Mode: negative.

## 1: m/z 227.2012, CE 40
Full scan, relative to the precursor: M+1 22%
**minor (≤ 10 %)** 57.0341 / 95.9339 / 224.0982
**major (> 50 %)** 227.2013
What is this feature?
The ion is C14H27O2-. Possibly formed in the source. RT = 89 s

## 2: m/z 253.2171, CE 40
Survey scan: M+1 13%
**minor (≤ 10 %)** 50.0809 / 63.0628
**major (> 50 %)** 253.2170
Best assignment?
Ion formula probably C16H29O2-. A better scan would help confirm this. RT = 90 s

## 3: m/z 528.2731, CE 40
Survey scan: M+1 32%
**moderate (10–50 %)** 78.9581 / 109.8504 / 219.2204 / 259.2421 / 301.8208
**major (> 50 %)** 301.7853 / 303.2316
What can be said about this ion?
Ion C26H43NO8P-, likely [M-H]- of C26H44NO8P; structure open. A better scan would help confirm this. Confidence 0.81. RT = 90 s.
Peak formulas, by exact mass: 303.2316 C20H31O2-; 259.2421 C19H31-; 78.9581 O3P-
Ranked candidates for C26H44NO8P [M-H]-: CCCCCC=CCC=CCC=CCC=CCCCC(=O)OC(COC=O)COP(=O)(O)OCCN (in silico), p=0.09; CCCCCC=CCC=CCC=CCC=CCCCC(=O)OCC(COP(=O)(O)OCCN)OC=O (in silico), p=0.04; other, p=0.87

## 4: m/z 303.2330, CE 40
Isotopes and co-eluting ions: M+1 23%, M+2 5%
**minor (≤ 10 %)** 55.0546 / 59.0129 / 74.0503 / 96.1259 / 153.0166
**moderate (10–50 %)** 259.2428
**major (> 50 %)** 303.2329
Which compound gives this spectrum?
Ion C20H31O2-, likely [M-H]- of C20H32O2; structure open. Confidence 0.83. RT = 91 s.
Peak formulas, by exact mass: 303.2329 C20H31O2- (precursor); 259.2428 C19H31- (CO2 lost); 59.0129 C2H3O2-; 55.0546 C4H7-

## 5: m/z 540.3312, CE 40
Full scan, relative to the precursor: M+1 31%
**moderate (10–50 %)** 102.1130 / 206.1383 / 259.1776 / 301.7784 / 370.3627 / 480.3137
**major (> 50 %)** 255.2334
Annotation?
A weak lead: LPC 16:0, C24H50NO7P, [M+HCOO]-. RT = 92 s

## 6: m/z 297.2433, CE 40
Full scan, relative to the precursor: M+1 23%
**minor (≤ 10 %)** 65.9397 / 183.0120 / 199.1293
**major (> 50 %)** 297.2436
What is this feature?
Ion formula probably C18H33O3-. A better scan would help confirm this. RT = 92 s

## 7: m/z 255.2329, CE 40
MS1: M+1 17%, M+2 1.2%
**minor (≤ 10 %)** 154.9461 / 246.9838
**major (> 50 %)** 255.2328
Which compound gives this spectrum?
Ion formula probably C16H31O2-. A better scan would help confirm this. RT = 93 s

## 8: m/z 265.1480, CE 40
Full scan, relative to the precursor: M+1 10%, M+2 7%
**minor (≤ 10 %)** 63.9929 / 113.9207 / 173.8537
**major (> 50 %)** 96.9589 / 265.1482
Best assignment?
Ion formula probably C12H25O4S-. RT = 93 s

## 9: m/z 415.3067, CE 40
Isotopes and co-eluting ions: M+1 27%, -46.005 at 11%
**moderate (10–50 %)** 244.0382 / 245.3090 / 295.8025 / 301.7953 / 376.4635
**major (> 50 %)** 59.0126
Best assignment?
Ion formula probably C23H43O6-. A better scan would help confirm this. RT = 94 s

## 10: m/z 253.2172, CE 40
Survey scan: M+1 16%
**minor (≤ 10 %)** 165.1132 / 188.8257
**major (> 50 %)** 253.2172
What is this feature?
Ion formula probably C16H29O2-. A better scan would help confirm this. RT = 94 s

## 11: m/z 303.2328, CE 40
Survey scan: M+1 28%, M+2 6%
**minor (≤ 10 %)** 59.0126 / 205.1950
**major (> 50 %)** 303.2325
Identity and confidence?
The ion is C20H31O2-. A better scan would help confirm this. RT = 95 s

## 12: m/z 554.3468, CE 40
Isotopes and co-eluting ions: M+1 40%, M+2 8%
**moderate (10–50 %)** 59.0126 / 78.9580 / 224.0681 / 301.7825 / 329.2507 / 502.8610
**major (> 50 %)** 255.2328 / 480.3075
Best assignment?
Likely the lipid LPC 16:0 (C24H50NO7P, [M+CH3COO]-). Confidence 0.75. RT = 96 s.
Peak formulas, by exact mass: 480.3075 C23H47NO7P- (C3H6O2 lost); 255.2328 C16H31O2-; 224.0681 C7H15NO5P-; 78.9580 O3P-

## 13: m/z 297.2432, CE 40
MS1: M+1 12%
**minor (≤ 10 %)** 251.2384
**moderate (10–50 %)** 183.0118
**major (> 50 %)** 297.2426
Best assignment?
The ion is C18H33O3-. A better scan would help confirm this. RT = 96 s

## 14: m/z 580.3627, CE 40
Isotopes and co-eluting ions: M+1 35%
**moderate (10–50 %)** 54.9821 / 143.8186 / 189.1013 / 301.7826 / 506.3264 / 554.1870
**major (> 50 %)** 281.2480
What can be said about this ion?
Likely the lipid LPC 18:1 (C26H52NO7P, [M+CH3COO]-). A better scan would help confirm this. Confidence 0.83. RT = 96 s.
Peak formulas, by exact mass: 281.2480 C18H33O2-

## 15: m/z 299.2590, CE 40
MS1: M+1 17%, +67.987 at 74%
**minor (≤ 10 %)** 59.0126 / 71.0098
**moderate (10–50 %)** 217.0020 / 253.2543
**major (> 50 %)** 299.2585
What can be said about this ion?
The ion is C18H35O3-. RT = 96 s

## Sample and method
Source: Homo sapiens; Rickettsia parkeri
Mass spectrometer: Thermo Q Exactive HF hybrid Orbitrap
Sample: strain: A549; material: A549 cells; treatment: Rickettsia parkeri infection; time: 4 days
Study: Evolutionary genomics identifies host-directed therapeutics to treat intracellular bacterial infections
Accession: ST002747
